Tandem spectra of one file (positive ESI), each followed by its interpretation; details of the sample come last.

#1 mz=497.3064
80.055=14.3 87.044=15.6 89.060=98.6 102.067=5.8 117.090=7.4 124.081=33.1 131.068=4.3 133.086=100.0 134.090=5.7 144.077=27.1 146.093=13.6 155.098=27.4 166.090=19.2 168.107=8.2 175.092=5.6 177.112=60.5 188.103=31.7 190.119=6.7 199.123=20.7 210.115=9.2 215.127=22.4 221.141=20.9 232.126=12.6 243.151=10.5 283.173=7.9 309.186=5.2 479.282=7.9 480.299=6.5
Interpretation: Low-mass fragments fit 89.060 C4H9O2+, 87.044 C4H7O2+. Retention time: 224 s.

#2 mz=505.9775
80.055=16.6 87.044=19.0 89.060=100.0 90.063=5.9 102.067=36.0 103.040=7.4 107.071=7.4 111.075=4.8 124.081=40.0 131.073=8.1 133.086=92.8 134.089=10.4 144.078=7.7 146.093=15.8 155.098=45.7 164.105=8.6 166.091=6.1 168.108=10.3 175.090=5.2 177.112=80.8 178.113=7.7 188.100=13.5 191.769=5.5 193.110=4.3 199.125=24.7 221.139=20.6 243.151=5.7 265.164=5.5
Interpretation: Low-mass fragments fit 89.060 C4H9O2+, 87.044 C4H7O2+. Retention time: 226 s.

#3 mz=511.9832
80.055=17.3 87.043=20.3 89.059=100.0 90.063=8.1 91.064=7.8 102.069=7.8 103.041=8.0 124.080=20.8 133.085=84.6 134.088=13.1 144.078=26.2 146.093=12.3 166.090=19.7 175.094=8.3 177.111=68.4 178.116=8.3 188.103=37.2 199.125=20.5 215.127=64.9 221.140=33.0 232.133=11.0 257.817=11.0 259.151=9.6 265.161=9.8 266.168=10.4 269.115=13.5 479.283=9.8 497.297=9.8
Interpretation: Low-mass fragments fit 89.059 C4H9O2+, 87.043 C4H7O2+. Retention time: 226 s.

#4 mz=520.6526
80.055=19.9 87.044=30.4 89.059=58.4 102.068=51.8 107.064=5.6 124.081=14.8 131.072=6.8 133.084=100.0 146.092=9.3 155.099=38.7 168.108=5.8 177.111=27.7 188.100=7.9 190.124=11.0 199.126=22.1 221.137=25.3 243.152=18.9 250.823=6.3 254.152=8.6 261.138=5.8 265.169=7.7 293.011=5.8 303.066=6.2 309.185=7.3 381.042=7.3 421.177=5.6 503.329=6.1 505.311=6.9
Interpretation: Low-mass fragments fit 146.092 C5H12N3O2+, 89.059 C4H9O2+, 87.044 C4H7O2+. Retention time: 228 s.

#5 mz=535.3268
80.056=17.4 87.044=24.8 [C4H7O2+] 89.060=93.6 102.067=25.9 124.080=25.7 131.069=7.2 [C6H11O3+] 133.086=100.0 134.089=9.5 144.074=6.7 146.093=13.0 153.083=10.7 155.099=34.2 164.104=9.9 166.091=11.0 175.096=6.3 [C8H15O4+] 177.112=72.7 188.103=9.3 190.123=8.8 197.052=6.5 199.127=22.5 221.136=26.5 222.143=7.3 243.152=22.2 277.098=6.6 419.235=6.7 437.248=6.6 533.261=40.4 533.654=9.6
Interpretation: Ion formula probably C30H47O8+. A better scan would help confirm this. Retention time: 228 s.

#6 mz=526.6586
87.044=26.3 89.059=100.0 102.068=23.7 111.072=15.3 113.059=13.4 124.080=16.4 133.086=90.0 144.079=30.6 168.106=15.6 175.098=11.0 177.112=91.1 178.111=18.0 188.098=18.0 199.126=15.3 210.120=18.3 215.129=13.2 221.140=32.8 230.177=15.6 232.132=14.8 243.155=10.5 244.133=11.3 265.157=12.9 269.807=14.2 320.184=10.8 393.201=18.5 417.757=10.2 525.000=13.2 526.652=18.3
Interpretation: Low-mass fragments fit 89.059 C4H9O2+, 87.044 C4H7O2+. Retention time: 228 s.

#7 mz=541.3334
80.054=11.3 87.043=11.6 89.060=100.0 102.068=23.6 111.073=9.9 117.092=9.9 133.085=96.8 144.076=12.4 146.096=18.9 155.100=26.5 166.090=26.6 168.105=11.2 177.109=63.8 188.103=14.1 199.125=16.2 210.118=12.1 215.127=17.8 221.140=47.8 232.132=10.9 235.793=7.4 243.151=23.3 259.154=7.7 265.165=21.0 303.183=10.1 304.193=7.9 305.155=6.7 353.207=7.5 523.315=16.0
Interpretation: Ion formula probably C27H50NaO9+. This spectrum alone may not be enough to confirm it. Retention time: 228 s.

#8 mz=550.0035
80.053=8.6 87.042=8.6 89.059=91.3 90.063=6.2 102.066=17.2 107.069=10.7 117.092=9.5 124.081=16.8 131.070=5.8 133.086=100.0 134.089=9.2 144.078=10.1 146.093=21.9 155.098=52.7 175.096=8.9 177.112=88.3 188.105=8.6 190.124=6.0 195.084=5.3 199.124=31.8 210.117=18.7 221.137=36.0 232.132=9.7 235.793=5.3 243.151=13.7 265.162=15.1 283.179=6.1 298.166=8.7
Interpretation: Low-mass fragments fit 131.070 C6H11O3+, 107.069 C4H11O3+, 89.059 C4H9O2+. Retention time: 229 s.

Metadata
Organism or sample type: Homo sapiens
Instrument: maXis impact HD
Preparation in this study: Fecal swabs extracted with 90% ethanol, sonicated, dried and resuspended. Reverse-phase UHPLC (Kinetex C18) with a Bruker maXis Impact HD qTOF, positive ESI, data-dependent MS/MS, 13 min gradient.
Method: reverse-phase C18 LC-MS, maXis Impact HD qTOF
Material: stool (fecal swab)
Extract: 90% ethanol-water
Dataset: American Gut Phase 1 - Metabolomics
Tags: human, stool, fecal, metabolome
